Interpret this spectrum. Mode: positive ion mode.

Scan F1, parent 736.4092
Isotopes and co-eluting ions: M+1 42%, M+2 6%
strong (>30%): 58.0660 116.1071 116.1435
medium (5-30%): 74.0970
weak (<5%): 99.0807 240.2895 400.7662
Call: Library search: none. Formula candidates: C35H62NO15+ (82% of fragment height). Low-mass fragments fit 116.1435 C7H18N+, 74.0970 C4H12N+, 58.0660 C3H8N+. RT = 195 s CE 40.

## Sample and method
Sample origin: Mus musculus
MS platform: Thermo Q Exactive Plus Orbitrap
Sample: genotype: Fgf21 floxed control (wild type); material: heart; method: positive ion mode, reversed phase C18; time: 3 days post-surgery; treatment: transverse aortic constriction; timepoint: 3 Days
Project: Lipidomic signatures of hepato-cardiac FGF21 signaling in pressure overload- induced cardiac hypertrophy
